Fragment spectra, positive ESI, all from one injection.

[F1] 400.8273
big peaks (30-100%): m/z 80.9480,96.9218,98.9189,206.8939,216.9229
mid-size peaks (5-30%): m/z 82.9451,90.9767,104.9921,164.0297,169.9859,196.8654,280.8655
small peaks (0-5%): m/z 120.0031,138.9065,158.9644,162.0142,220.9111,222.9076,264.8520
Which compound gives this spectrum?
Reads as inorganic or metal-containing ion. (p = 0.80). It comes off at 15 s.

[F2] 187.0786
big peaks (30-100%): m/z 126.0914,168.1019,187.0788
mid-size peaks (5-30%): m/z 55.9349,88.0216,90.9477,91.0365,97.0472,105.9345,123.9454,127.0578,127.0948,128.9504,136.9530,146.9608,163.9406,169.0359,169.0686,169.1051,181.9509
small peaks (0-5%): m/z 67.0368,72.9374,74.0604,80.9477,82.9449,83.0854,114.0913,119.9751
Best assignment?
Neutral losses: H2O to 169.0686, C2H4O2 to 127.0578. No confident formula. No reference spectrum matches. It comes off at 17 s.

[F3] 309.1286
big peaks (30-100%): m/z 130.0498 [C5H8NO3+ (loss of C6H13NO5)],147.0765 [C5H11N2O3+ (loss of C6H10O5)]
mid-size peaks (5-30%): m/z 80.9480,81.0336 [C5H5O+],82.9449,84.0445 [C4H6NO+],84.0809 [C5H10N+],85.0285 [C4H5O2+],97.0282 [C5H5O2+],98.0599 [C5H8NO+],126.0553 [C6H8NO2+ (loss of C5H13NO6)],127.0390 [C6H7O3+ (loss of C5H14N2O5)],128.0707 [C6H10NO2+ (loss of C5H11NO6)],135.0029 [C2H3N2O5+ (loss of C9H18O3)],146.0813 [C6H12NO3+ (loss of C5H9NO5)],147.1130 [C6H15N2O2+ (loss of C5H6O6)],158.9963,159.9696,172.0607 [C7H10NO4+ (loss of C4H11NO4)],177.0072,189.0866 [C7H13N2O4+ (loss of C4H8O4)],208.0601 [C10H10NO4+ (loss of CH11NO4)],225.0878 [C10H13N2O4+ (loss of CH8O4)],258.9753,273.0060,273.1084 [C11H17N2O6+ (loss of 2 H2O)],275.0041
small peaks (0-5%): m/z 225.1247
Best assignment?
Best ion formula, uncertain: C11H21N2O8+. (p = 0.74). It comes off at 19 s.

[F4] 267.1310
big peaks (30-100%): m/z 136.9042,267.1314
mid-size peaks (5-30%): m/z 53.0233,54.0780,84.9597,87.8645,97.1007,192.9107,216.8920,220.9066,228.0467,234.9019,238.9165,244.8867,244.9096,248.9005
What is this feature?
Best ion formula, uncertain: C11H20N2NaO4+. This spectrum alone may not be enough to confirm it. Some main peaks are unassigned, so the spectrum may be mixed. It comes off at 53 s.

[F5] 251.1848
big peaks (30-100%): m/z 59.0495 [C3H7O+ (loss of C9H20O4)]
mid-size peaks (5-30%): m/z 57.0339 [C3H5O+ (loss of C9H22O4)],117.0908 [C6H13O2+ (loss of C6H14O3)],223.0131,241.0233
small peaks (0-5%): m/z 84.9598,191.0694,210.9508,218.9289,224.9921,227.0344,228.9148,229.0320,231.0096,243.0019
Identity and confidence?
[M+H]+ of C12H26O5; best candidate, uncertain: Tetrapropylene glycol, CC(O)COC(C)COC(C)COC(C)CO. Class: Organooxygen compounds. (p = 0.61). It comes off at 235 s.
Candidates for C12H26O5 [M+H]+, with the chance of each: Tetrapropylene glycol, CC(O)COC(C)COC(C)COC(C)CO (61%) | CC(O)COC(C)COCC(C)OCC(C)O (5%) | not listed (34%)

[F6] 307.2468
big peaks (30-100%): m/z 59.0496 [C3H7O+],73.0651 [C4H9O+]
mid-size peaks (5-30%): m/z 57.0703 [C4H9+],115.1117 [C7H15O+ (loss of C9H20O4)]
Identity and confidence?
Likely formula C16H34O5 ([M+H]+, ion C16H35O5+). (p = 0.74). It comes off at 371 s.
Candidates for C16H34O5 [M+H]+, with the chance of each: 3-[3-[3-(3-butoxypropoxy)propoxy]propoxy]propan-1-ol, CCCCOCCCOCCCOCCCOCCCO (33%) | not listed (67%)

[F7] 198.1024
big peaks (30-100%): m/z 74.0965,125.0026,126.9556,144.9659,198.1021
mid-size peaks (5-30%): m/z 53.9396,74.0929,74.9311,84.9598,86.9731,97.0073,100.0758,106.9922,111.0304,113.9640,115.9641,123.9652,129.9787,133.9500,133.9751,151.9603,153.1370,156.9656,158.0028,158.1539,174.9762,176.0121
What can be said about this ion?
No confident formula. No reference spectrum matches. It comes off at 403 s.

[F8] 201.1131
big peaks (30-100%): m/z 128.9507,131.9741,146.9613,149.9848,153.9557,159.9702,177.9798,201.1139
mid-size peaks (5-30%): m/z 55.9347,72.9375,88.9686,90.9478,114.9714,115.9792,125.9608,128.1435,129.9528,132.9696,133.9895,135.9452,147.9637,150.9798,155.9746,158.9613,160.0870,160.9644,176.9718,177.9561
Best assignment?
No confident formula. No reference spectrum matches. It comes off at 426 s.

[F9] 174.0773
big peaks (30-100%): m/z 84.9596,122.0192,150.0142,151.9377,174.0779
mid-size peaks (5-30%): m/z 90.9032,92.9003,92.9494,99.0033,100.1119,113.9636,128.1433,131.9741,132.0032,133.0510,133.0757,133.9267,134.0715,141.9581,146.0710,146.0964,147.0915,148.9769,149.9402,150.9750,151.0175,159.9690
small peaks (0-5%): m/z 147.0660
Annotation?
No confident formula. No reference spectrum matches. It comes off at 428 s.

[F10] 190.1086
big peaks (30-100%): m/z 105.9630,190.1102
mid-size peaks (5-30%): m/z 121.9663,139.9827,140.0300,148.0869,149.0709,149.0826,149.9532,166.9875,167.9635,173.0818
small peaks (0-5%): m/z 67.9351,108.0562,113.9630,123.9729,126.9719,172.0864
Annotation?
No confident formula. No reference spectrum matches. It comes off at 439 s.

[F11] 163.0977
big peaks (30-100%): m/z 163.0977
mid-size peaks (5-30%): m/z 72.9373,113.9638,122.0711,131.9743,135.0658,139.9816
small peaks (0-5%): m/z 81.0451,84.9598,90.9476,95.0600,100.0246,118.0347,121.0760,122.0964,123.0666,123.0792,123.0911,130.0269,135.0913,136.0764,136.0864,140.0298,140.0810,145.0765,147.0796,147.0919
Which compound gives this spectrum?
Best ion formula, uncertain: C8H11N4+. This spectrum alone may not be enough to confirm it. It comes off at 440 s.

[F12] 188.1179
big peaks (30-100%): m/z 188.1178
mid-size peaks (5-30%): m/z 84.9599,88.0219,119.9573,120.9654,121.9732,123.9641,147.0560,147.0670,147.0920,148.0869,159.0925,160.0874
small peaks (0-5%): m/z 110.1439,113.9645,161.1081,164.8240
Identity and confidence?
Neutral losses: HCN to 161.1081, C2H4 to 160.0874. No confident formula. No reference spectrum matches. It comes off at 442 s.

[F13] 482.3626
big peaks (30-100%): m/z 104.1069 [C5H14NO+]
mid-size peaks (5-30%): m/z 86.0964 [C5H12N+],124.9995 [C2H6O4P+],184.0732 [C5H15NO4P+],482.3599 [precursor]
small peaks (0-5%): m/z 60.0812 [C3H10N+],105.1103
Best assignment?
Probably LPC O-16:0, C24H52NO6P, as [M+H]+. (p = 0.84). It comes off at 446 s.

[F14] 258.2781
big peaks (30-100%): m/z 258.2787 [precursor]
mid-size peaks (5-30%): m/z 58.0656 [C3H8N+],78.0381,91.8948,136.9581
What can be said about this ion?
Best ion formula, uncertain: C16H36NO+. A better scan would help confirm this. (p = 0.89). It comes off at 449 s.

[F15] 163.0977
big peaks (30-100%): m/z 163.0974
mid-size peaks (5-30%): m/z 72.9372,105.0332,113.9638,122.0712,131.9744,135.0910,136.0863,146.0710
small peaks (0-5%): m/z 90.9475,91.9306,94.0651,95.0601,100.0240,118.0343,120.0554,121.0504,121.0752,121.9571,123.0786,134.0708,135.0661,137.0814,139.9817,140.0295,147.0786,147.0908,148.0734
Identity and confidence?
Best ion formula, uncertain: C8H11N4+. It comes off at 471 s.

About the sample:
Species: Homo sapiens
Instrument: Q Exactive
Study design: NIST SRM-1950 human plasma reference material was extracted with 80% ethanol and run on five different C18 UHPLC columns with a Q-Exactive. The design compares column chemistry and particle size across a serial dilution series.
Sample: extract: 80% ethanol; method: Kinetex 1.7 um C18; material: serum (NIST SRM 1950); dose: dilution factor 25
Dataset: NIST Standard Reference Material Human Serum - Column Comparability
Tags: GNPS, NIST, Serum, Chromatography
